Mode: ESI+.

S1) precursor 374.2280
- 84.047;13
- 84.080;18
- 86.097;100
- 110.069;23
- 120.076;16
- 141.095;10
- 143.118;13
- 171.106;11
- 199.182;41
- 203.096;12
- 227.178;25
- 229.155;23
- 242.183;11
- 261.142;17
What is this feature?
Ion C17H32N3O6+, likely [M+H]+ of C17H31N3O6; structure open. (p = 0.83). Retention 1.3 min.
Possible structures for C17H31N3O6 [M+H]+ (probability): Leu-Leu-Glu, CC(C)CC(N)C(=O)NC(CC(C)C)C(=O)NC(CCC(=O)O)C(=O)O (0.29); Leu-Ile-Glu, CCC(C)C(NC(=O)C(N)CC(C)C)C(=O)NC(CCC(=O)O)C(=O)O (0.11); Ile-Ile-Glu, CCC(C)C(N)C(=O)NC(C(=O)NC(CCC(=O)O)C(=O)O)C(C)CC (0.10); Ile-Leu-Glu, CCC(C)C(N)C(=O)NC(CC(C)C)C(=O)NC(CCC(=O)O)C(=O)O (0.07); not listed (0.43)
Fragment ions: 261.142: C11H21N2O5+ (loss of C6H11NO); 229.155: C11H21N2O3+ (loss of C6H11NO3); 143.118: C7H15N2O+; 86.097: C5H12N+; 84.080: C5H10N+

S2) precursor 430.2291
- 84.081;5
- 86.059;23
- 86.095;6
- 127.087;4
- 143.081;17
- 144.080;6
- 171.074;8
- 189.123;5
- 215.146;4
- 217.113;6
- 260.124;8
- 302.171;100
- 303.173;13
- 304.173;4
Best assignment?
Ion C18H32N5O7+, likely [M+H]+ of C18H31N5O7; structure open. Class: Carboxylic acids and derivatives. A better scan would help confirm this. (p = 0.93). Retention 1.4 min.
Possible structures for C18H31N5O7 [M+H]+ (probability): CC(C)CC(NC(=O)CN)C(=O)N1CC(O)CC1C(=O)NCC(=O)NC(C)C(=O)O (in silico) (0.08); CCC(C)C(NC(=O)CN)C(=O)N1CC(O)CC1C(=O)NCC(=O)NC(C)C(=O)O (in silico) (0.03); not listed (0.89)
Fragment ions: 302.171: C13H24N3O5+ (loss of C5H8N2O2); 260.124: C10H18N3O5+ (loss of C8H14N2O2); 189.123: C8H17N2O3+; 144.080: C10H10N+; 143.081: C6H11N2O2+; 86.095: C5H12N+; 86.059: C4H8NO+; 84.081: C5H10N+

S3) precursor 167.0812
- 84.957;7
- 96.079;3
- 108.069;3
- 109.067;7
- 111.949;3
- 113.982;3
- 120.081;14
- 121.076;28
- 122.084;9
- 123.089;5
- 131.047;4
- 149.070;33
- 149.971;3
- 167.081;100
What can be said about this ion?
Ion C8H11N2O2+, likely [M+H]+ of C8H10N2O2; structure open. A better scan would help confirm this. (p = 0.79). Retention 1.4 min.
Fragment ions: 167.081: C8H11N2O2+ precursor; 149.070: C8H9N2O+ (loss of H2O); 122.084: C7H10N2+•; 121.076: C7H9N2+ (loss of CH2O2); 96.079: C6H10N+ (loss of C2HNO2)

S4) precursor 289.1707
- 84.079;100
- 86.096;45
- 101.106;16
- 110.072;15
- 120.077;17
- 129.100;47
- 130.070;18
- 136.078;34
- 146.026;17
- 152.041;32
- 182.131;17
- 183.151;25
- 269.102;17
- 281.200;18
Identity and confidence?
Fragments with one fitting formula: 101.106 C5H13N2+, 86.096 C5H12N+. Commonly read as 86.096 (leucine or isoleucine immonium), though other structures fit. Retention 1.4 min.

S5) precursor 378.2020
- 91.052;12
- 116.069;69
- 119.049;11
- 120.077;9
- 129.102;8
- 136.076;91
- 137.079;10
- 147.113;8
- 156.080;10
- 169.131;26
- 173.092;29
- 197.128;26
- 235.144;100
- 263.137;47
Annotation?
Tentatively Tyr-Val-Pro, CC(C)C(NC(=O)C(N)Cc1ccc(O)cc1)C(=O)N1CCCC1C(=O)O or a related isomer (C19H27N3O5, [M+H]+). Class: Carboxylic acids and derivatives. (p = 0.64). Retention 1.4 min.
Possible structures for C19H27N3O5 [M+H]+ (probability): Tyr-Val-Pro, CC(C)C(NC(=O)C(N)Cc1ccc(O)cc1)C(=O)N1CCCC1C(=O)O (0.64); Val-Tyr-Pro, CC(C)C(N)C(=O)NC(Cc1ccc(O)cc1)C(=O)N1CCCC1C(=O)O (0.12); not listed (0.24)
Fragment ions: 263.137: C14H19N2O3+ (loss of C5H9NO2); 235.144: C13H19N2O2+ (loss of C6H9NO3); 197.128: C10H17N2O2+ (loss of C9H11NO3); 173.092: C7H13N2O3+; 156.080: C11H10N+; 147.113: C6H15N2O2+; 136.076: C8H10NO+; 119.049: C8H7O+; 116.069: C5H10NO2+

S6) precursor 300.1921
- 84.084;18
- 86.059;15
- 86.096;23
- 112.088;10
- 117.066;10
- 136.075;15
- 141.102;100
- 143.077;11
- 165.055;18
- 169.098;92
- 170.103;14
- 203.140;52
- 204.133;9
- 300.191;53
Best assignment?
Tentative composition C14H26N3O4+. (p = 0.62). Retention 1.4 min.
Possible structures for C14H25N3O4 [M+H]+ (probability): Pro-Ala-Ile, CCC(C)C(NC(=O)C(C)NC(=O)C1CCCN1)C(=O)O (0.20); Ala-Pro-Leu, CC(C)CC(NC(=O)C1CCCN1C(=O)C(C)N)C(=O)O (0.06); not listed (0.74)
Fragment ions: 300.191: C14H26N3O4+ precursor; 204.133: C8H18N3O3+ (loss of C6H8O); 203.140: C9H19N2O3+ (loss of C5H7NO); 169.098: C8H13N2O2+ (loss of C6H13NO2); 165.055: C9H9O3+ (loss of C5H17N3O); 141.102: C7H13N2O+ (loss of C7H13NO3); 136.075: C8H10NO+ (loss of C6H16N2O3); 117.066: C4H9N2O2+ (loss of C10H17NO2); 86.096: C5H12N+; 86.059: C4H8NO+

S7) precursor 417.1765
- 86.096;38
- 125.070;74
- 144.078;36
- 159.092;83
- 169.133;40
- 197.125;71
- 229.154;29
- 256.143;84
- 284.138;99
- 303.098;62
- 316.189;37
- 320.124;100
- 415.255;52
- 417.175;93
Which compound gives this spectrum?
[M+H]+ of C20H24N4O6; probably O=C(O)CC(NC(=O)C(Cc1c[nH]c2ccccc12)NC(=O)C1CCCN1)C(=O)O or a near isomer. (p = 0.76). Retention 1.5 min.
Possible structures for C20H24N4O6 [M+H]+ (probability): O=C(O)CC(NC(=O)C(Cc1c[nH]c2ccccc12)NC(=O)C1CCCN1)C(=O)O (0.76); not listed (0.24)
Fragment ions: 417.175: C20H25N4O6+ precursor; 320.124: C15H18N3O5+ (loss of C5H7NO); 316.189: C17H24N4O2+•; 303.098: C15H15N2O5+ (loss of C5H10N2O); 284.138: C16H18N3O2+ (loss of C4H7NO4); 256.143: C15H18N3O+ (loss of C5H7NO5); 197.125: C5H17N4O4+; 169.133: C9H17N2O+; 159.092: C10H11N2+; 125.070: C6H9N2O+; 86.096: C5H12N+

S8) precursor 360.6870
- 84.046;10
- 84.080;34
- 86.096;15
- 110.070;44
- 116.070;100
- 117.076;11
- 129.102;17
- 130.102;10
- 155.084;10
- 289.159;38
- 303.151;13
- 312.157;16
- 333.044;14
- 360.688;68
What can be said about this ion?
Fragments with one fitting formula: 116.070 C5H10NO2+, 86.096 C5H12N+, 84.080 C5H10N+. Commonly read as 86.096 (leucine or isoleucine immonium), 84.080 (lysine or pipecolate immonium), though other structures fit. Retention 1.5 min.

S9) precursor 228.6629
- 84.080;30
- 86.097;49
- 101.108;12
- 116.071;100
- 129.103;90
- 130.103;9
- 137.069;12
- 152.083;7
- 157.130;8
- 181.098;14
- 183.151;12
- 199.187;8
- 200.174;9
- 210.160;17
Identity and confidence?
Unassigned. Retention 1.5 min.

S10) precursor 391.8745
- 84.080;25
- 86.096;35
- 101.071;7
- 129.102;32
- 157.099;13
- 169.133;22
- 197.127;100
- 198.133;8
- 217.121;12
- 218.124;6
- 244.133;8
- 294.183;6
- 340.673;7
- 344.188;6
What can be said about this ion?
Fragments with one fitting formula: 101.071 C4H9N2O+, 86.096 C5H12N+, 84.080 C5H10N+. Commonly read as 86.096 (leucine or isoleucine immonium), 84.080 (lysine or pipecolate immonium), though other structures fit. Retention 1.5 min.

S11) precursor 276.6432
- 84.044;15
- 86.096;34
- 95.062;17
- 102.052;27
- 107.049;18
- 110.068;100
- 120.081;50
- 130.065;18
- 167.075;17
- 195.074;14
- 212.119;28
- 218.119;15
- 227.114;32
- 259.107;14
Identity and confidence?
Unknown. Retention 1.5 min.

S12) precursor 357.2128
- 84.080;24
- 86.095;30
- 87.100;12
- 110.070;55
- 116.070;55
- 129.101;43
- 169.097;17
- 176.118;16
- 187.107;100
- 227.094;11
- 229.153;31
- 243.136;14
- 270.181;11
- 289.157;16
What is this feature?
Ion C16H29N4O5+, likely [M+H]+ of C16H28N4O5; structure open. (p = 0.79). Retention 1.6 min.
Possible structures for C16H28N4O5 [M+H]+ (probability): Gln-Leu-Pro, CC(C)CC(NC(=O)C(N)CCC(N)=O)C(=O)N1CCCC1C(=O)O (0.05); CC(=O)NC(CCCCN)C(=O)NC(C)C(=O)N1CCCC1C(=O)O (in silico) (0.05); not listed (0.90)
Fragment ions: 270.181: C13H24N3O3+ (loss of C3H5NO2); 243.136: C14H17N3O+•; 229.153: C11H21N2O3+ (loss of C5H8N2O2); 227.094: C14H13NO2+•; 187.107: C8H15N2O3+ (loss of C8H14N2O2); 176.118: C10H14N3+ (loss of C6H15NO5); 169.097: C8H13N2O2+ (loss of C8H16N2O3); 116.070: C5H10NO2+; 110.070: C5H8N3+; 86.095: C5H12N+; 84.080: C5H10N+

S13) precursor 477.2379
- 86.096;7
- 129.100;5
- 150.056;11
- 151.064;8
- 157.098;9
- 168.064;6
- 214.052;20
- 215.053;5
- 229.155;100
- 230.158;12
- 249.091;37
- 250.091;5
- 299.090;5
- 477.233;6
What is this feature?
Ion C20H37N4O7S+, likely [M+H]+ of C20H36N4O7S; structure open. Class: Polypeptides. (p = 0.88). Retention 1.6 min.
Possible structures for C20H36N4O7S [M+H]+ (probability): CCC(C)C(NC(=O)C1CCCN1C(=O)C(CCS(C)=O)NC(=O)C(N)C(C)O)C(=O)O (in silico) (0.08); CC(C)CC(NC(=O)C1CCCN1C(=O)C(CCS(C)=O)NC(=O)C(N)C(C)O)C(=O)O (in silico) (0.03); not listed (0.89)
Fragment ions: 477.233: C20H37N4O7S+ precursor; 299.090: C9H19N2O7S+ (loss of C11H18N2); 250.091: C9H16NO7+; 229.155: C11H21N2O3+; 215.053: C13H11OS+; 214.052: C9H12NO3S+; 157.098: C7H13N2O2+; 86.096: C5H12N+

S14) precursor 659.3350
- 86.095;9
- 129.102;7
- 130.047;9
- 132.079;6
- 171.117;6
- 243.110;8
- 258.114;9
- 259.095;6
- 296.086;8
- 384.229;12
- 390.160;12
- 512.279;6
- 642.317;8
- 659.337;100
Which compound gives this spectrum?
Tentative composition C27H47N8O11+. A better scan would help confirm this. (p = 0.73). Retention 1.6 min.
Fragment ions: 659.337: C27H47N8O11+ precursor; 171.117: C13H15+; 86.095: C5H12N+

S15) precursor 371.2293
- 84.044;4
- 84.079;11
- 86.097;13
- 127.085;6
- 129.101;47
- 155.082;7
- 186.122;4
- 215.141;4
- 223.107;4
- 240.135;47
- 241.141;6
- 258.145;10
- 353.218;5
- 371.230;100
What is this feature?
Tentative composition C17H31N4O5+. (p = 0.86). Retention 1.6 min.
Fragment ions: 371.230: C17H31N4O5+ precursor; 353.218: C17H29N4O4+ (loss of H2O); 258.145: C11H20N3O4+ (loss of C6H11NO); 223.107: C11H15N2O3+ (loss of C6H16N2O2); 215.141: C15H19O+ (loss of C2H12N4O4); 186.122: C8H16N3O2+ (loss of C9H15NO3); 127.085: C6H11N2O+; 86.097: C5H12N+; 84.044: C4H6NO+

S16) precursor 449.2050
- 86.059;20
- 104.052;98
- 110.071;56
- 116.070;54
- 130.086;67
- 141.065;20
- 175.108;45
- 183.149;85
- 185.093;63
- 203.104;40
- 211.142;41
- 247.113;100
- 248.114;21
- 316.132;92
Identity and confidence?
Tentatively CSCCC(NC(=O)C(NC(=O)C(N)C(C)O)C(C)O)C(=O)N1CCCC1C(=O)O or a related isomer (C18H32N4O7S, [M+H]+). Class: Carboxylic acids and derivatives. (p = 0.53). Retention 1.7 min.
Possible structures for C18H32N4O7S [M+H]+ (probability): CSCCC(NC(=O)C(NC(=O)C(N)C(C)O)C(C)O)C(=O)N1CCCC1C(=O)O (0.53); not listed (0.47)
Fragment ions: 316.132: C13H22N3O4S+ (loss of C5H11NO3); 247.113: C15H19OS+; 211.142: C11H19N2O2+; 203.104: C8H15N2O4+; 185.093: C11H11N3+•; 183.149: C10H19N2O+; 175.108: C7H15N2O3+; 141.065: C6H9N2O2+; 130.086: C6H12NO2+; 116.070: C5H10NO2+; 110.071: C5H8N3+; 104.052: C4H10NS+

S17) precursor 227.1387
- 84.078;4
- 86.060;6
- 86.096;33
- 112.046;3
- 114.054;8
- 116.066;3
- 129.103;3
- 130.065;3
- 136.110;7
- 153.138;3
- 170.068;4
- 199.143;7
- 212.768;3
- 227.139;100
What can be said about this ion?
Ion C11H19N2O3+, likely [M+H]+ of C11H18N2O3; structure open. Class: Carboxylic acids and derivatives. (p = 0.82). Retention 1.7 min.
Fragment ions: 227.139: C11H19N2O3+ precursor; 199.143: C10H19N2O2+ (loss of CO); 170.068: C7H10N2O3+•; 153.138: C9H17N2+ (loss of C2H2O3); 136.110: C9H14N+ (loss of C2H5NO3); 130.065: C9H8N+ (loss of C2H11NO3); 114.054: C5H8NO2+ (loss of C6H11NO); 86.096: C5H12N+ (loss of C6H7NO3); 86.060: C4H8NO+ (loss of C7H11NO2)

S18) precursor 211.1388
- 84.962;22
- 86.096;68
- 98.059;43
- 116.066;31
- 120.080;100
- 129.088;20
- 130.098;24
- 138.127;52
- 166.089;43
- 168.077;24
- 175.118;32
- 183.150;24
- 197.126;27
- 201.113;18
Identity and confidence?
Neutral losses: 2 H2O to 175.118. Fragments with one fitting formula: 138.127 C9H16N+. Retention 1.7 min.

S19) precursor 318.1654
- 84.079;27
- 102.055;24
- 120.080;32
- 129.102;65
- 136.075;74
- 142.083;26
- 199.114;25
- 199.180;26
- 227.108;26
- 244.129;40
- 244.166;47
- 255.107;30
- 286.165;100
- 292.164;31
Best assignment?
Tentative composition C13H24N3O6+. A better scan would help confirm this. (p = 0.75). Retention 1.7 min.
Fragment ions: 244.166: C11H22N3O3+ (loss of C2H2O3); 244.129: C10H18N3O4+ (loss of C3H6O2); 199.180: C11H23N2O+ (loss of C2HNO5); 136.075: C8H10NO+ (loss of C5H14N2O5); 102.055: C4H8NO2+

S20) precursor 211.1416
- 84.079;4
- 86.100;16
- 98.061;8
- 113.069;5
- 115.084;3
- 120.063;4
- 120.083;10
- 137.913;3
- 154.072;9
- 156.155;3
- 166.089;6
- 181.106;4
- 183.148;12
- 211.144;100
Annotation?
Fragments with one fitting formula: 84.079 C5H10N+. Commonly read as 84.079 (lysine or pipecolate immonium), though other structures fit. Retention 1.7 min.

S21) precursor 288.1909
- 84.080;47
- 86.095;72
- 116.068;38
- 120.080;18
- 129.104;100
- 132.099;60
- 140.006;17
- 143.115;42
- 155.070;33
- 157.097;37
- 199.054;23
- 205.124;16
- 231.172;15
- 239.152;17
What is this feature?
The ion is C13H26N3O4+. A better scan would help confirm this. Retention 1.8 min.

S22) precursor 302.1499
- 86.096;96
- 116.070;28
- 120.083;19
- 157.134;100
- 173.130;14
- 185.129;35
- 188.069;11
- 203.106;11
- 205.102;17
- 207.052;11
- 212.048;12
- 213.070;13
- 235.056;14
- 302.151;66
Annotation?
Tentative composition C16H20N3O3+. A better scan would help confirm this. Retention 1.8 min.

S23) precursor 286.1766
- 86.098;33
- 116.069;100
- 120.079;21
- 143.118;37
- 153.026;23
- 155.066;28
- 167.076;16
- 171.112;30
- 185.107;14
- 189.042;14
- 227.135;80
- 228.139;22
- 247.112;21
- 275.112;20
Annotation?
Tentative composition C13H24N3O4+. A better scan would help confirm this. Much of the strong signal is not assigned to this ion. Retention 1.8 min.

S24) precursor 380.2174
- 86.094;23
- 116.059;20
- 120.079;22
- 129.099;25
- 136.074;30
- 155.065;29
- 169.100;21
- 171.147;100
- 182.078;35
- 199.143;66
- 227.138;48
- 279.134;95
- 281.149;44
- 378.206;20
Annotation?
Tentative composition C19H30N3O5+. (p = 0.60). Retention 1.8 min.
Possible structures for C19H29N3O5 [M+H]+ (probability): CC(C)CC(NC(=O)C(C)CN)C(=O)NC(Cc1ccc(O)cc1)C(=O)O (0.07); Val-Val-Tyr, CC(C)C(N)C(=O)NC(C(=O)NC(Cc1ccc(O)cc1)C(=O)O)C(C)C (0.06); not listed (0.87)
Fragment ions: 281.149: C14H21N2O4+ (loss of C5H9NO); 279.134: C14H19N2O4+ (loss of C5H11NO); 227.138: C11H19N2O3+ (loss of C8H11NO2); 199.143: C10H19N2O2+ (loss of C9H11NO3); 182.078: C4H12N3O5+ (loss of C15H18); 171.147: C9H19N2O+; 169.100: C13H13+; 155.065: C3H11N2O5+

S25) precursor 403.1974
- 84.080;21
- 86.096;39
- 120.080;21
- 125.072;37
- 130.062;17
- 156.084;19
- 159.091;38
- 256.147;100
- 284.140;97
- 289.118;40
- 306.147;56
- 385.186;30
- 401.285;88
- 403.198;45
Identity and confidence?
Tentatively CC(O)C(NC(=O)C(Cc1c[nH]c2ccccc12)NC(=O)C1CCCN1)C(=O)O or a related isomer (C20H26N4O5, [M+H]+). Class: Carboxylic acids and derivatives. (p = 0.60). Retention 1.8 min.
Possible structures for C20H26N4O5 [M+H]+ (probability): CC(O)C(NC(=O)C(Cc1c[nH]c2ccccc12)NC(=O)C1CCCN1)C(=O)O (0.60); not listed (0.40)
Fragment ions: 403.198: C20H27N4O5+ precursor; 385.186: C20H25N4O4+ (loss of H2O); 289.118: C15H17N2O4+ (loss of C5H10N2O); 284.140: C16H18N3O2+ (loss of C4H9NO3); 256.147: C17H20O2+•; 159.091: C10H11N2+; 86.096: C5H12N+; 84.080: C5H10N+

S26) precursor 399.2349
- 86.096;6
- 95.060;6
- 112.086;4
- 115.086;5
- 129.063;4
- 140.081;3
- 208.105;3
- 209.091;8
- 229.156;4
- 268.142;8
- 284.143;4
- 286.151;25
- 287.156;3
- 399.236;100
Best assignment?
Ion C17H31N6O5+, likely [M+H]+ of C17H30N6O5; structure open. (p = 0.72). Retention 1.9 min.
Fragment ions: 399.236: C17H31N6O5+ precursor; 286.151: C11H20N5O4+ (loss of C6H11NO); 229.156: C11H21N2O3+ (loss of C6H10N4O2); 209.091: C10H13N2O3+ (loss of C7H18N4O2); 140.081: C6H10N3O+; 115.086: C5H11N2O+; 112.086: C5H10N3+; 95.060: C5H7N2+; 86.096: C5H12N+

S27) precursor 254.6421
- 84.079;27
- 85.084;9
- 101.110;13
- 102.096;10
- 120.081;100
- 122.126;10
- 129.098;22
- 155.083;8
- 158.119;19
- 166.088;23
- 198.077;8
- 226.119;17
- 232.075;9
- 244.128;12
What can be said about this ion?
No confident match or formula. Retention 1.9 min.

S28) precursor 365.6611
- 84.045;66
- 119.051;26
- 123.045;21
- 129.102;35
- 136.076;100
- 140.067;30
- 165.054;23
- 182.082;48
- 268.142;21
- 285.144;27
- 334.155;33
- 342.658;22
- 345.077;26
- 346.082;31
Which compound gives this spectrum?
Fragments with one fitting formula: 123.045 C7H7O2+, 84.045 C4H6NO+. Commonly read as 84.045 (glutamate or glutamine fragment), though other structures fit. Retention 1.9 min.

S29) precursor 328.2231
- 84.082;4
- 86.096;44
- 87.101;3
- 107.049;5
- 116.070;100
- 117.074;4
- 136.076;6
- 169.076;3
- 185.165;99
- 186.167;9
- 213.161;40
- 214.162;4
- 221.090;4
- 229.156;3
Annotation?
Tentatively Leu-Val-Pro, CC(C)CC(N)C(=O)NC(C(=O)N1CCCC1C(=O)O)C(C)C or a related isomer (C16H29N3O4, [M+H]+). Class: Carboxylic acids and derivatives. (p = 0.52). Retention 1.9 min.
Possible structures for C16H29N3O4 [M+H]+ (probability): Ile-Val-Pro, CCC(C)C(N)C(=O)NC(C(=O)N1CCCC1C(=O)O)C(C)C (0.10); Val-Ile-Pro, CCC(C)C(NC(=O)C(N)C(C)C)C(=O)N1CCCC1C(=O)O (0.08); Leu-Val-Pro, CC(C)CC(N)C(=O)NC(C(=O)N1CCCC1C(=O)O)C(C)C (0.06); Val-Leu-Pro, CC(C)CC(NC(=O)C(N)C(C)C)C(=O)N1CCCC1C(=O)O (0.04); not listed (0.72)
Fragment ions: 213.161: C11H21N2O2+ (loss of C5H9NO2); 185.165: C10H21N2O+ (loss of C6H9NO3); 136.076: C8H10NO+ (loss of C8H20N2O3); 116.070: C5H10NO2+; 107.049: C7H7O+; 86.096: C5H12N+

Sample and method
Organism listed for the study: Homo sapiens
Acquired on: maXis
Sample metadata: material: culture supernatant; setting: aerobic; method: C18 reverse phase, positive ESI, maXis Impact HD; extract: SPE, 100% methanol elution; strain: Actinomyces massiliensis F0489; medium: reinforced clostridial medium
Title: HMP cultures full set
Tags: bacteria, cultures, gut
